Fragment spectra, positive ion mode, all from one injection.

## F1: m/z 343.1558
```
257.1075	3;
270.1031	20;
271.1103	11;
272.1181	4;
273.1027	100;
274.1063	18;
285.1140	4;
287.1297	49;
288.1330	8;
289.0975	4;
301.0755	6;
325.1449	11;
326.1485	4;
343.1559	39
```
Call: Precursor loses H2O to 325.1449. Retention time: 583 s.

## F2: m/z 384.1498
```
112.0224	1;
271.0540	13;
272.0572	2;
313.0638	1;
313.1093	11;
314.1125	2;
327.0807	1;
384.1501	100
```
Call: No confident match or formula. Retention time: 584 s.

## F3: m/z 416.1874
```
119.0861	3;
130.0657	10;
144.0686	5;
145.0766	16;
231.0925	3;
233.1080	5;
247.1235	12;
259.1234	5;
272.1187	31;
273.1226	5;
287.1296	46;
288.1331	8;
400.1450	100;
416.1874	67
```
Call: Low-mass fragments fit 145.0766 C9H9N2+, 130.0657 C9H8N+. Retention time: 587 s.

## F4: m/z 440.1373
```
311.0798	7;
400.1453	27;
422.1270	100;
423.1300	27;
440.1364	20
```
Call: Precursor loses H2O to 422.1270. Retention time: 587 s.

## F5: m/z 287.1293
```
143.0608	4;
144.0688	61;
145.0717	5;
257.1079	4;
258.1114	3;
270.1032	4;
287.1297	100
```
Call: Ion formula probably C18H15N4+. Retention time: 593 s.
Annotated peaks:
  143.0608 C9H7N2+
  144.0688 C9H8N2+•
  270.1032 C18H12N3+ loss of NH3
  287.1297 C18H15N4+ (precursor)

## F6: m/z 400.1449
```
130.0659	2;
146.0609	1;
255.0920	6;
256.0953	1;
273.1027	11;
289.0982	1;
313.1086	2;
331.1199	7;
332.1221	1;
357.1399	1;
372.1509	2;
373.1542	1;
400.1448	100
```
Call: Precursor loses CO to 372.1509. Low-mass fragments fit 130.0659 C9H8N+. Retention time: 597 s.

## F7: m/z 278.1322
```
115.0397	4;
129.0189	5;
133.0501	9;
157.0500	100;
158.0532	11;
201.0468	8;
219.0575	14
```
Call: [M+H]+ of C12H20O7, probably Triethyl citrate, CCOC(=O)CC(O)(CC(=O)OCC)C(=O)OCC. What was isolated is the M+1 isotope of that ion. Retention time: 600 s.

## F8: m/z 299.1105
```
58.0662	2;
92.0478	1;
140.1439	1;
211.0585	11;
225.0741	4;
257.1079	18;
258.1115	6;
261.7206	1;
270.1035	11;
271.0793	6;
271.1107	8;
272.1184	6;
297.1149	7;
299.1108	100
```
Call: Ion formula C12H20NaO7+; adduct and structure open. Retention time: 601 s.

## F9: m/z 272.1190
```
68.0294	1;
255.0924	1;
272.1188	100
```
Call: Likely formula C18H13N3 ([M+H]+, ion C18H14N3+). Retention time: 609 s.
Annotated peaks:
  255.0924 C18H11N2+ loss of NH3
  272.1188 C18H14N3+ (precursor)

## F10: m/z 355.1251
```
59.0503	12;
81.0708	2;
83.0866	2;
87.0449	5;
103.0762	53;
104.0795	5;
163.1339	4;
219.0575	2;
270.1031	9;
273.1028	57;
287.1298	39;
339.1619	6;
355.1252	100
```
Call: Low-mass fragments fit 163.1339 C8H19O3+, 103.0762 C5H11O2+, 87.0449 C4H7O2+. Retention time: 611 s.

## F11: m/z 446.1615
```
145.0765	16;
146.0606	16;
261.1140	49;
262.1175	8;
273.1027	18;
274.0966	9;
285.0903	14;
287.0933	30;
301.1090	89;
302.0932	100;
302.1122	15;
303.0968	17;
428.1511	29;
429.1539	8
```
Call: Candidate ion formulas, none certain: C19H24N7O4S+, score 0.09. Precursor loses H2O to 428.1511. Low-mass fragments fit 145.0765 C9H9N2+. Retention time: 616 s.

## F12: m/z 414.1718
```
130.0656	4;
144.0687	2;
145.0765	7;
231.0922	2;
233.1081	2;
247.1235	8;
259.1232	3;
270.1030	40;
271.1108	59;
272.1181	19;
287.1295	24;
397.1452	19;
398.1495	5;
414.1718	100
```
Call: Candidate ion formulas, none certain: C24H26ClN3Na+, score 0.52. Top candidate: [M+Na]+ of C24H26ClN3. If C24H26ClN3Na+: fragments: 397.1452 C24H23ClN2Na+, 287.1295 C15H21ClN2Na+, 272.1181 C15H20ClNNa+, 145.0765 C9H9N2+, 130.0656 C9H8N+. Precursor loses NH3 to 397.1452. Retention time: 617 s.

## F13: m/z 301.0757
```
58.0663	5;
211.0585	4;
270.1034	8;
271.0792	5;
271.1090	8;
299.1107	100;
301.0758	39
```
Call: Ion formula probably C18H15NaOP+. This ion alone may not settle the call. Some main peaks are unassigned, so the spectrum may be mixed. Retention time: 620 s.

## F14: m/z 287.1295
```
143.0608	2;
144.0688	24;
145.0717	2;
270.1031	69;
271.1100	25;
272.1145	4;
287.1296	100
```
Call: Ion formula probably C18H15N4+. Retention time: 624 s.
Annotated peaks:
  144.0688 C9H8N2+•
  270.1031 C18H12N3+ loss of NH3
  287.1296 C18H15N4+ (precursor)
Structure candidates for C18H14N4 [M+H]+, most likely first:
  Nc1ccc(-c2ccc(N)c3cccnc23)c2ncccc12 (in silico), p=0.11
  other, p=0.89

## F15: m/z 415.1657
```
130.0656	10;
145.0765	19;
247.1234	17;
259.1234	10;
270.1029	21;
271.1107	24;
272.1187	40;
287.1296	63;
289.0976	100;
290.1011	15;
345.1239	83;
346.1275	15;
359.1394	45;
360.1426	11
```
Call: Low-mass fragments fit 145.0765 C9H9N2+, 130.0656 C9H8N+. Retention time: 627 s.

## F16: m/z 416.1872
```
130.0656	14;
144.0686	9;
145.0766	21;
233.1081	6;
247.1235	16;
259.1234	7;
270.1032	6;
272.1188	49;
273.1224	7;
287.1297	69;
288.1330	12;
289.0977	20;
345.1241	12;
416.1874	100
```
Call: Candidate ion formulas, none certain: C27H22N5+, score 0.09. Low-mass fragments fit 145.0766 C9H9N2+, 130.0656 C9H8N+. Possible markers: 130.0656 (indole methylene). Retention time: 630 s.

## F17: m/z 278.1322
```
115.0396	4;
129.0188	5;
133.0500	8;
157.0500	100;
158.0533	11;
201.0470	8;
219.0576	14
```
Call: [M+H]+ of C12H20O7, probably Triethyl citrate, CCOC(=O)CC(O)(CC(=O)OCC)C(=O)OCC. Likely class: Carboxylic acids and derivatives. What was isolated is the M+1 isotope of that ion. Retention time: 634 s.

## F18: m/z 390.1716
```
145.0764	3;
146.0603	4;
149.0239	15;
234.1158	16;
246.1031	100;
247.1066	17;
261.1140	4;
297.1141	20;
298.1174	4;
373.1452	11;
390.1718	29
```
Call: Ion formula probably C25H20N5+. Retention time: 637 s.
Annotated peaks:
  234.1158 C16H14N2+•
  246.1031 C16H12N3+
  261.1140 C16H13N4+
  297.1141 C19H13N4+ loss of C6H7N
  390.1718 C25H20N5+ (precursor)

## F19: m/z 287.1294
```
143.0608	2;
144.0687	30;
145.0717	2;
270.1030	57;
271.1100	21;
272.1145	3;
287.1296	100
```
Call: Ion formula probably C18H15N4+. Retention time: 646 s.
Annotated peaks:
  144.0687 C9H8N2+•
  270.1030 C18H12N3+ loss of NH3
  287.1296 C18H15N4+ (precursor)

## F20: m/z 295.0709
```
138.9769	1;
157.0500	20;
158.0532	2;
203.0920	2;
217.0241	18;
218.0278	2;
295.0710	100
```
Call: Ion formula probably C18H16PS+. Retention time: 646 s.

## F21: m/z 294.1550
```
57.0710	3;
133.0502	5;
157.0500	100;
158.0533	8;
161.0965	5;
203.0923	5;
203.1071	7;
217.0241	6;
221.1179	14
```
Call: [M+NH4]+ of C12H20O7, probably Triethyl citrate, CCOC(=O)CC(O)(CC(=O)OCC)C(=O)OCC. Retention time: 652 s.
Annotated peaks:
  161.0965 C11H13O+
  203.0923 C9H15O5+ loss of C3H9NO2
Structure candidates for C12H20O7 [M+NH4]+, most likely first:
  Triethyl citrate, CCOC(=O)CC(O)(CC(=O)OCC)C(=O)OCC, p=0.89
  other, p=0.11

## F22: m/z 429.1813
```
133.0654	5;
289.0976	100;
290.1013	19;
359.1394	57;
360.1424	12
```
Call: Candidate ion formulas, none certain: C17H35O8P2+, score 0.22. Retention time: 654 s.

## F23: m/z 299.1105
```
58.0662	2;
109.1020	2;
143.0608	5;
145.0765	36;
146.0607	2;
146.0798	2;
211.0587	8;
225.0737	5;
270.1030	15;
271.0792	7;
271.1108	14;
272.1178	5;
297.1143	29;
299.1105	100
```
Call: Ion formula probably C12H20NaO7+. Retention time: 655 s.

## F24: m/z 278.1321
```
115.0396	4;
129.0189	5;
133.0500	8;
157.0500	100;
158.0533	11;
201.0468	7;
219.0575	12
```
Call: [M+H]+ of C12H20O7, probably Triethyl citrate, CCOC(=O)CC(O)(CC(=O)OCC)C(=O)OCC. Likely class: Carboxylic acids and derivatives. What was isolated is the M+1 isotope of that ion. Retention time: 657 s.

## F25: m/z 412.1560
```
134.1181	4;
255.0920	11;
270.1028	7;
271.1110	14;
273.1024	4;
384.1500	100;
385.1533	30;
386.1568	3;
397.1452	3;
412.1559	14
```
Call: Candidate ion formulas, none certain: C20H28Cl2N3O2+, score 0.70. Top candidate: [M+H]+ of C20H27Cl2N3O2. If C20H28Cl2N3O2+: peaks explained: 270.1028 C11H22Cl2NO2+, 255.0920 C11H21Cl2O2+. Retention time: 657 s.

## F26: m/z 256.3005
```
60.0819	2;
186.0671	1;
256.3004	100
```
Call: Ion formula C17H38N+; adduct and structure open. This scan alone may not settle the call. Retention time: 657 s.
Annotated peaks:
  60.0819 C3H10N+
  256.3004 C17H38N+ (precursor)

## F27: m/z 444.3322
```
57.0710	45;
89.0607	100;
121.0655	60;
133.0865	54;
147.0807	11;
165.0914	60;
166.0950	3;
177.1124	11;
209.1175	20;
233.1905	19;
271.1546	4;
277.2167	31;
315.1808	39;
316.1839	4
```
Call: [M+NH4]+ of C24H42O6, probably CC(C)(C)CC(C)(C)c1ccc(OCCOCCOCCOCCOCCO)cc1. Retention time: 663 s.
Annotated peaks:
  57.0710 C4H9+ (piece *C(C)(C)C)
  121.0655 C8H9O+
  147.0807 C10H11O+
  165.0914 C10H13O2+
  209.1175 C12H17O3+
  233.1905 C16H25O+ (piece *CCOc1ccc(C(C)(C)CC(C)(C)C)cc1)
  271.1546 C14H23O5+
  315.1808 C16H27O6+ (piece *c1ccc(OCCOCCOCCOCCOCCO)cc1)
Structure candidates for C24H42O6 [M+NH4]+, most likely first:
  CC(C)(C)CC(C)(C)c1ccc(OCCOCCOCCOCCOCCO)cc1, p=0.76
  other, p=0.24

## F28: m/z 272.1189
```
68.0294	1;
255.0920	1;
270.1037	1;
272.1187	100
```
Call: Ion formula C18H14N3+; adduct and structure open. Retention time: 664 s.

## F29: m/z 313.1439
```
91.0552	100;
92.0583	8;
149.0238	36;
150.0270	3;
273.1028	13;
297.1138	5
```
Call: [M+H]+ of C19H20O4; probably Benzyl butyl phthalate, CCCCOC(=O)c1ccccc1C(=O)OCc1ccccc1 or a near isomer. Retention time: 665 s.
Annotated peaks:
  91.0552 C7H7+
  149.0238 C8H5O3+
  297.1138 C18H17O4+ loss of CH4
Structure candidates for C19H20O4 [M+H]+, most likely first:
  Benzyl butyl phthalate, CCCCOC(=O)c1ccccc1C(=O)OCc1ccccc1, p=0.84
  other, p=0.16

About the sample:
Organism or sample type: Homo sapiens
MS platform: Q Exactive
This injection: material: cultured cells
Title: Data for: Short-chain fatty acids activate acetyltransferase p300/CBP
